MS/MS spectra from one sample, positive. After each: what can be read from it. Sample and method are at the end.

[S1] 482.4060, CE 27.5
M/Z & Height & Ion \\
89.0604 & 999 &  \\
133.0863 & 791 &  \\
283.1756 & 320 & C12H27O7+ \\
177.1126 & 212 &  \\
149.1176 & 118 & C7H17O3+ \\
90.9774 & 80 &  \\
195.1232 & 78 & C8H19O5+ \\
107.0708 & 73 & C4H11O3+ \\
97.0063 & 58 &  \\
218.9194 & 58 &  \\
239.1495 & 52 & C10H23O6+ \\
87.0447 & 39 &  \\
452.6853 & 34 &  \\
378.4396 & 33 &  \\
384.7769 & 31 &  \\
183.1750 & 30 &  \\
353.2261 & 29 &  \\
82.9457 & 29 &  \\
381.7835 & 29 &  \\
176.0508 & 27 &  \\
282.9943 & 26 &  \\
227.2000 & 26 &  \\
421.0624 & 26 &  \\
254.3114 & 25 &  \\
429.6976 & 25 &  \\
Ion C25H56NO7+, likely [M+NH4]+ of C25H52O7; structure open. Class: Organooxygen compounds. (p = 0.90). Eluted at 18.0 min.
Structure candidates for C25H52O7 [M+NH4]+, most likely first: 0.27 CCCCCCCCCCCCCOCCOCCOCCOCCOCCOCCO; 0.08 CCCCCCCCCCCC(C)OCCOCCOCCOCCOCCOCCO (in silico); 0.65 other

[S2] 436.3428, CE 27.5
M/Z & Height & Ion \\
149.0237 & 999 & C8H5O3+ \\
232.9083 & 460 &  \\
167.0342 & 273 & C8H7O4+ \\
71.0864 & 254 & C5H11+ \\
164.9208 & 222 &  \\
96.9224 & 195 &  \\
209.0817 & 172 & C11H13O4+ \\
57.0708 & 128 & C4H9+ \\
191.0709 & 121 & C11H11O3+ \\
74.0972 & 116 &  \\
97.0072 & 105 &  \\
128.9539 & 87 &  \\
300.8964 & 82 &  \\
106.9511 & 49 &  \\
89.0603 & 41 &  \\
174.9377 & 37 &  \\
262.8297 & 34 &  \\
275.9602 & 33 &  \\
230.8551 & 31 &  \\
185.9339 & 30 &  \\
114.0243 & 30 &  \\
263.7383 & 29 &  \\
125.9164 & 27 &  \\
Tentatively Diisononyl phthalate, CC(C)CCCCCCOC(=O)c1ccccc1C(=O)OCCCCCCC(C)C or a related isomer (C26H42O4, [M+NH4]+). Class: Benzene and substituted derivatives. (p = 0.67). Eluted at 18.0 min.
Structure candidates for C26H42O4 [M+NH4]+, most likely first: 0.26 Diisononyl phthalate, CC(C)CCCCCCOC(=O)c1ccccc1C(=O)OCCCCCCC(C)C; 0.03 3-O-pentadecyl 1-O-propyl benzene-1,3-dicarboxylate, CCCCCCCCCCCCCCCOC(=O)c1cccc(C(=O)OCCC)c1; 0.03 Dinonyl phthalate, CCCCCCCCCOC(=O)c1ccccc1C(=O)OCCCCCCCCC; 0.03 Octyl decyl phthalate, CCCCCCCCCCOC(=O)c1ccccc1C(=O)OCCCCCCCC; 0.65 other

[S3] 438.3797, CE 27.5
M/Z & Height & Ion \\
133.0863 & 999 &  \\
89.0604 & 953 &  \\
239.1495 & 748 & C10H23O6+ \\
177.1127 & 188 &  \\
149.1175 & 142 & C7H17O3+ \\
97.0064 & 142 &  \\
151.0969 & 138 & C6H15O4+ \\
90.9773 & 111 &  \\
80.9486 & 105 &  \\
107.0709 & 85 & C4H11O3+ \\
195.1232 & 65 & C8H19O5+ \\
107.9674 & 63 &  \\
128.9539 & 60 &  \\
216.9234 & 59 &  \\
62.9826 & 50 &  \\
69.0707 & 49 & C5H9+ \\
87.0812 & 49 & C5H11O+ \\
98.9196 & 49 &  \\
278.7258 & 41 &  \\
71.0863 & 35 &  \\
183.1748 & 34 &  \\
57.0708 & 34 &  \\
158.9641 & 34 &  \\
73.0608 & 34 &  \\
116.0934 & 32 &  \\
210.1906 & 31 &  \\
360.8543 & 30 &  \\
85.1018 & 30 &  \\
197.0352 & 29 &  \\
74.9999 & 29 &  \\
185.8933 & 29 &  \\
165.9578 & 28 &  \\
100.9691 & 28 &  \\
225.9226 & 26 &  \\
Ion C23H52NO6+, likely [M+NH4]+ of C23H48O6; structure open. Class: Organooxygen compounds. (p = 0.87). Eluted at 18.1 min.
Structure candidates for C23H48O6 [M+NH4]+, most likely first: 0.13 2-[2-[2-[2-(2-tridecoxyethoxy)ethoxy]ethoxy]ethoxy]ethanol, CCCCCCCCCCCCCOCCOCCOCCOCCOCCO; 0.08 CCCCCCCCCCCC(C)OCCOCCOCCOCCOCCO (in silico); 0.03 CCCCCCCC(CCCCC)OCCOCCOCCOCCOCCO; 0.76 other

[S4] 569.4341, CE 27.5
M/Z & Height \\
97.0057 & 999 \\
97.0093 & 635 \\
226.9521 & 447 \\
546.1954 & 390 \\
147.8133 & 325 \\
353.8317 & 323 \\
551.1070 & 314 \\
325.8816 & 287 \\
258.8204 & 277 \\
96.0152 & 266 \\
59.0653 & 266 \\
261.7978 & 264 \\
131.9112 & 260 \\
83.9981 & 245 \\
Ion formula C35H62KO3+; adduct and structure open. This ion alone may not settle the call. Some main peaks are unassigned, so the spectrum may be mixed. Eluted at 18.1 min.

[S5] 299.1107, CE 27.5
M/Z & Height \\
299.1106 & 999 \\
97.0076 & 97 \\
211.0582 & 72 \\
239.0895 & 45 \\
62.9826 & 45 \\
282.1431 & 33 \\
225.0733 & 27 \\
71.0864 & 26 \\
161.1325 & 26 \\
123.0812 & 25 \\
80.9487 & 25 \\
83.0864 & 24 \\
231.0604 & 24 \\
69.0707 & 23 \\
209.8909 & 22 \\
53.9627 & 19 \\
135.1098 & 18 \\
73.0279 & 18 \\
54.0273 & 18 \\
Ion formula C12H20NaO7+; adduct and structure open. A better scan would help confirm this. Eluted at 18.1 min.

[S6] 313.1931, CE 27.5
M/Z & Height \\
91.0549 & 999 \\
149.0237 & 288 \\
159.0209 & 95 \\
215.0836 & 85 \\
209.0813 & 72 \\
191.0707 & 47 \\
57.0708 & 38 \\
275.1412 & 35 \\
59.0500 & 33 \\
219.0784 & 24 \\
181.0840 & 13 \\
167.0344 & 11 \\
Tentative formulas, best first: C17H30O3P+, score 0.34. Fragments with one fitting formula: 91.0549 C7H7+. Commonly read as 91.0549 (benzyl or tropylium), though other structures fit. The spectrum may be mixed. Eluted at 18.1 min.

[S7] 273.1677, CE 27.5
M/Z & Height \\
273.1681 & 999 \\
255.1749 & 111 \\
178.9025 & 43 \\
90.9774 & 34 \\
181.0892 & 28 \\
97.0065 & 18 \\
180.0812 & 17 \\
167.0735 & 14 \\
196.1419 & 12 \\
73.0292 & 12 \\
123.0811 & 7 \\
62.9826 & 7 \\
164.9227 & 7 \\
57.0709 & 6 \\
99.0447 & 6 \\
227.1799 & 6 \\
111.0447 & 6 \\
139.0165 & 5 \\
Ion formula C12H26NaO5+; adduct and structure open. This ion alone may not settle the call. Eluted at 18.1 min.

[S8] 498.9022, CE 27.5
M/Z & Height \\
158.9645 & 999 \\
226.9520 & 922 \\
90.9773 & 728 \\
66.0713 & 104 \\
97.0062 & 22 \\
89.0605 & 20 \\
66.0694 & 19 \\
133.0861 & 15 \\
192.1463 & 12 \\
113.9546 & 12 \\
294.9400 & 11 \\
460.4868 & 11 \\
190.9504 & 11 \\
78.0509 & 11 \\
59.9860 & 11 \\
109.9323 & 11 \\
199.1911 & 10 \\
Probably not a sample metabolite as such: salt cluster ion, C7H3O10F6Na6+. (p = 0.96). Eluted at 18.0 min.

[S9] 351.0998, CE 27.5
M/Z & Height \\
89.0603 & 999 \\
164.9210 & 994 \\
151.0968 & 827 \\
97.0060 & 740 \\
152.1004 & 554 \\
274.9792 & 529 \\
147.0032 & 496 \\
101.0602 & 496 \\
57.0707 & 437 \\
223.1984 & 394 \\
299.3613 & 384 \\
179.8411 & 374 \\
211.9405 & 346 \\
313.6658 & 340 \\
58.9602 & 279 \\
Ion formula C19H20KO4+; adduct and structure open. This ion alone may not settle the call. Eluted at 17.9 min.

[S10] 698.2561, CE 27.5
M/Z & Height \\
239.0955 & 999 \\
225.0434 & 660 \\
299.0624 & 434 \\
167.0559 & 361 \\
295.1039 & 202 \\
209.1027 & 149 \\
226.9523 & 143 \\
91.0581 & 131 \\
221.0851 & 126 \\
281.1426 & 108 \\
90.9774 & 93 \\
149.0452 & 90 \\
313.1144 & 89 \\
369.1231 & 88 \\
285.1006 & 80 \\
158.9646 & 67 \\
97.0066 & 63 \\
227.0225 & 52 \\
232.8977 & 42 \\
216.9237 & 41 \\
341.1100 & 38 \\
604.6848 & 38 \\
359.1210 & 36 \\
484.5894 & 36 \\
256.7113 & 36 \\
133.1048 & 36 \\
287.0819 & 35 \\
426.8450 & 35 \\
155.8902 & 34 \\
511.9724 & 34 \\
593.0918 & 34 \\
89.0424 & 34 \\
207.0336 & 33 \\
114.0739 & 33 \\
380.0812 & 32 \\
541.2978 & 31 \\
Reads as siloxane background ion. (p = 0.95). Eluted at 18.0 min.

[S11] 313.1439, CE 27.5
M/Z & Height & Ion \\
91.0549 & 999 & C7H7+ \\
149.0237 & 298 & C8H5O3+ \\
159.0209 & 97 &  \\
215.0837 & 88 &  \\
209.0812 & 64 & C11H13O4+ \\
191.0707 & 38 &  \\
275.1415 & 35 &  \\
59.0500 & 34 &  \\
57.0708 & 32 &  \\
219.0786 & 21 &  \\
167.0342 & 14 &  \\
Likely Benzyl butyl phthalate, CCCCOC(=O)c1ccccc1C(=O)OCc1ccccc1 or a close isomer (C19H20O4, [M+H]+). Class: Benzene and substituted derivatives. (p = 0.83). Eluted at 18.1 min.
Structure candidates for C19H20O4 [M+H]+, most likely first: 0.83 Benzyl butyl phthalate, CCCCOC(=O)c1ccccc1C(=O)OCc1ccccc1; 0.17 other

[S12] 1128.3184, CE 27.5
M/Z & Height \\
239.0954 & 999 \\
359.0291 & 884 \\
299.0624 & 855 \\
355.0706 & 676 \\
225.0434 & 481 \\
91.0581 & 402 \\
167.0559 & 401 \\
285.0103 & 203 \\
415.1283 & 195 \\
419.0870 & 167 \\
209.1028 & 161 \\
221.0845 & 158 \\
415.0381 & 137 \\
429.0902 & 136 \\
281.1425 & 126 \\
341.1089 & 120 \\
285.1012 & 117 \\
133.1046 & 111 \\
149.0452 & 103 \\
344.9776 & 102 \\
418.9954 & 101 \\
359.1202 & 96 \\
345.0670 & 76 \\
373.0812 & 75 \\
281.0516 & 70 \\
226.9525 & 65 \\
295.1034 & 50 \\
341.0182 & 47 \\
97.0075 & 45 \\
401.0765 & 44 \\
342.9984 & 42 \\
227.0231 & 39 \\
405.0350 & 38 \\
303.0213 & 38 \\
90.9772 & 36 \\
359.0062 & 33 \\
Reads as siloxane background ion. (p = 0.95). Eluted at 17.9 min.

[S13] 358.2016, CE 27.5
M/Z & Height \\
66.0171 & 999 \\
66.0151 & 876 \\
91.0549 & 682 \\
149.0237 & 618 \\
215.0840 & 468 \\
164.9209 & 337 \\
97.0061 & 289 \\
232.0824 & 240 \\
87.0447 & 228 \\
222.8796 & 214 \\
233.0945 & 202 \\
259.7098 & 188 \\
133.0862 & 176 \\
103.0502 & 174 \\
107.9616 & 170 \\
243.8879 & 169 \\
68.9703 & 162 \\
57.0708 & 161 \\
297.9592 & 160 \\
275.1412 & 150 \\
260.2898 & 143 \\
Best ion formula, uncertain: C21H28NO4+. A better scan would help confirm this. Some main peaks are unassigned, so the spectrum may be mixed. Eluted at 18.1 min.

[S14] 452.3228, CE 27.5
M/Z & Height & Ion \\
89.0604 & 999 & C4H9O2+ \\
163.1332 & 779 & C8H19O3+ (*OCCOCCOCCCC) \\
145.1227 & 732 & C8H17O2+ (*CCOCCOCCCC) \\
133.0863 & 686 & C6H13O3+ \\
155.0706 & 501 & C8H11O3+ \\
239.1495 & 387 & C10H23O6+ \\
317.1960 & 271 &  \\
217.1076 & 174 & C10H17O5+ \\
149.1178 & 166 & C7H17O3+ \\
157.0864 & 164 & C8H13O3+ \\
107.0709 & 157 & C4H11O3+ \\
255.1599 & 126 &  \\
261.1342 & 104 &  \\
177.1127 & 103 & C8H17O4+ \\
57.0708 & 90 & C4H9+ (*CCCC) \\
173.0813 & 84 & C8H13O4+ \\
97.0091 & 74 &  \\
97.0059 & 60 &  \\
111.0446 & 55 & C6H7O2+ \\
151.0972 & 49 & C6H15O4+ \\
101.0968 & 48 & C6H13O+ (*CCOCCCC) \\
195.1234 & 42 & C8H19O5+ \\
180.8946 & 40 &  \\
69.0708 & 39 &  \\
273.1703 & 37 &  \\
121.1231 & 35 &  \\
68.0493 & 35 &  \\
348.2702 & 31 &  \\
280.1073 & 30 &  \\
276.9245 & 29 &  \\
75.8820 & 29 &  \\
Likely Bis[2-(2-butoxyethoxy)ethyl] hexandioate, CCCCOCCOCCOC(=O)CCCCC(=O)OCCOCCOCCCC (C22H42O8, [M+NH4]+). (p = 0.72). Eluted at 18.1 min.
Structure candidates for C22H42O8 [M+NH4]+, most likely first: 0.72 Bis[2-(2-butoxyethoxy)ethyl] hexandioate, CCCCOCCOCCOC(=O)CCCCC(=O)OCCOCCOCCCC; 0.28 other

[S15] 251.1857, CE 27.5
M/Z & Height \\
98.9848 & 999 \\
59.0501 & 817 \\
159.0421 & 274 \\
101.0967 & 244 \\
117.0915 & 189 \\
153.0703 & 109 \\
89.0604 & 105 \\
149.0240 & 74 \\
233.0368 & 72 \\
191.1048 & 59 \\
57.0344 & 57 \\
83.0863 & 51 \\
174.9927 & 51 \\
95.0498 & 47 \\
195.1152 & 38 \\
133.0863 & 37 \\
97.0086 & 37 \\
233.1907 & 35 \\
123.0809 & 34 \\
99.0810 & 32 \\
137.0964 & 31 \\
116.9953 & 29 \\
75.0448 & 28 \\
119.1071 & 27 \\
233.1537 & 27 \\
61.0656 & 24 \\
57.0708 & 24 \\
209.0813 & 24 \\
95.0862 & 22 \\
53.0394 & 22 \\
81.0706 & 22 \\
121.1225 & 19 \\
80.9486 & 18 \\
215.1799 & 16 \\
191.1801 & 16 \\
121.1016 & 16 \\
Ion C12H27O5+, likely [M+H]+ of C12H26O5; structure open. The spectrum may be mixed. Eluted at 18.0 min.

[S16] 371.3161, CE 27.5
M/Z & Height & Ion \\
129.0551 & 999 & C6H9O3+ \\
147.0655 & 919 & C6H11O4+ \\
101.0603 & 431 & C5H9O2+ \\
111.0447 & 368 & C6H7O2+ \\
71.0864 & 348 & C5H11+ \\
171.1021 & 306 & C9H15O3+ \\
57.0708 & 241 & C4H9+ (*CCCC) \\
91.0581 & 182 &  \\
189.1127 & 117 & C9H17O4+ \\
285.0107 & 115 &  \\
329.0851 & 102 &  \\
90.9773 & 100 &  \\
82.9457 & 72 &  \\
97.0078 & 68 &  \\
73.0476 & 66 &  \\
231.1594 & 55 & C12H23O4+ \\
107.9673 & 53 &  \\
133.1048 & 51 &  \\
98.9196 & 38 &  \\
207.1234 & 36 &  \\
328.0825 & 36 &  \\
55.0550 & 34 &  \\
268.2647 & 33 &  \\
102.1284 & 28 &  \\
159.0559 & 27 &  \\
294.2142 & 26 &  \\
95.9503 & 26 &  \\
106.9093 & 25 &  \\
78.0790 & 25 &  \\
138.0764 & 25 &  \\
56.0249 & 25 &  \\
316.1274 & 24 &  \\
53.9771 & 24 &  \\
Likely Di(2-ethylhexyl) adipate, CCCCC(CC)COC(=O)CCCCC(=O)OCC(CC)CCCC (C22H42O4, [M+H]+). Class: Fatty Acyls. (p = 0.86). Eluted at 18.1 min.
Structure candidates for C22H42O4 [M+H]+, most likely first: 0.86 Di(2-ethylhexyl) adipate, CCCCC(CC)COC(=O)CCCCC(=O)OCC(CC)CCCC; 0.14 other

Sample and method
Acquired on: Thermo Q Exactive Orbitrap
Study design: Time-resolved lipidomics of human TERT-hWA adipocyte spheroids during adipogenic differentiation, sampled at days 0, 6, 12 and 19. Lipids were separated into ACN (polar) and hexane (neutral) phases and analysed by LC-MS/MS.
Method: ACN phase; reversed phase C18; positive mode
Run type: blank
Data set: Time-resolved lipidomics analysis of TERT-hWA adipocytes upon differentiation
